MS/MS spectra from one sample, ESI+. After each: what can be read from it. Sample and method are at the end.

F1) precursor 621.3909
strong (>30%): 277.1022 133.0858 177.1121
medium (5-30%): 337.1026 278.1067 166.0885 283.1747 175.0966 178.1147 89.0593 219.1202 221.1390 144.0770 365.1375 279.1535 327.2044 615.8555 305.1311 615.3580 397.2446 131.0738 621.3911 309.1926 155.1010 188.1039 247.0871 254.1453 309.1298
Fragments with one fitting formula: 133.0858 C6H13O3+, 89.0593 C4H9O2+. Often a marker: 133.0858 (polyethylene glycol unit), 89.0593 (polyethylene glycol unit); isomers are possible. Elutes at 252 s.

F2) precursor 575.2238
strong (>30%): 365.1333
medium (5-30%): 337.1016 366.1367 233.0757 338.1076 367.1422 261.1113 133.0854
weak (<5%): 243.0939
C31H36NaO9+; most likely C31H36O9 as [M+Na]+. No structure assigned. A better scan would help confirm this. Elutes at 266 s.
Fragment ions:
m/z 261.1113 C15H17O4+
m/z 365.1333 C20H22NaO5+

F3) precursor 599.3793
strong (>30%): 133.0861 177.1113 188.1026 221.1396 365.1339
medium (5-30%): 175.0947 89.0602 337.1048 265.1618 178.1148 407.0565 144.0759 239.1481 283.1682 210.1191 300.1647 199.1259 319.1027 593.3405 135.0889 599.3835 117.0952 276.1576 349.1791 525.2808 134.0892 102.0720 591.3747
Tentative composition C32H55O10+. A better scan would help confirm this. Elutes at 251 s.

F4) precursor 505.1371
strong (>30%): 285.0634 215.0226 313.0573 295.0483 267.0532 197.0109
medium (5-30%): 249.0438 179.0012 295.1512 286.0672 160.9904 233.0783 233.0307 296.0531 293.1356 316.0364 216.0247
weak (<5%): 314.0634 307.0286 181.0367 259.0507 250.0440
Formula candidates: C22H25N4O8S+ (score 0.09, explains 100%). Elutes at 245 s.

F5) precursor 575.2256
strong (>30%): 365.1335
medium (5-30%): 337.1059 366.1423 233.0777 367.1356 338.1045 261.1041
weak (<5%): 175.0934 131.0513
Tentative composition C31H36NaO9+. A better scan would help confirm this. Elutes at 267 s.
Fragment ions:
m/z 233.0777 C11H14NaO4+
m/z 337.1059 C20H17O5+
m/z 365.1335 C20H22NaO5+
m/z 366.1423 C20H23NaO5+•
m/z 367.1356 C16H24NaO8+

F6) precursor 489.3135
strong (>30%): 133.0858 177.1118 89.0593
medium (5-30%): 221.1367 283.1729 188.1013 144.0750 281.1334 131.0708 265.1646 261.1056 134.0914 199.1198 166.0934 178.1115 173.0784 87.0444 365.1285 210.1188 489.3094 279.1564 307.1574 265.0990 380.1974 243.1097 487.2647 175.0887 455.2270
Fragments with one fitting formula: 133.0858 C6H13O3+, 89.0593 C4H9O2+, 87.0444 C4H7O2+. Often a marker: 133.0858 (polyethylene glycol unit), 89.0593 (polyethylene glycol unit); isomers are possible. Elutes at 240 s.

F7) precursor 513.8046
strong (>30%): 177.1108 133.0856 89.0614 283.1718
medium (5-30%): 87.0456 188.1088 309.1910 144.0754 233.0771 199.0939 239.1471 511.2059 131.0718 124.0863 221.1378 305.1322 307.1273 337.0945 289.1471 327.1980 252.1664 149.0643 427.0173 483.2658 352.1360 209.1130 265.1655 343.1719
Fragments with one fitting formula: 133.0856 C6H13O3+, 124.0863 C6H10N3+. Often a marker: 133.0856 (polyethylene glycol unit); isomers are possible. Elutes at 241 s.

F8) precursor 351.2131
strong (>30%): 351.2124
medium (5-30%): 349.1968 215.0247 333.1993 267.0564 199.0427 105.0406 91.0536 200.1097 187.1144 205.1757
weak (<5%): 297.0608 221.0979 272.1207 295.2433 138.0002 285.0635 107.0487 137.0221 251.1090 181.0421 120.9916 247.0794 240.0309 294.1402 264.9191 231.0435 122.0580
Tentative composition C18H32NaO5+. The call may need more than this one scan. Elutes at 262 s.

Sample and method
Organism: Homo sapiens
MS platform: maXis
Study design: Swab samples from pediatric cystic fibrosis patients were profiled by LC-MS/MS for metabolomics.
Clinical group: pediatric cystic fibrosis
Method: maXis LC-MS/MS
Study: Pediatric CF samples
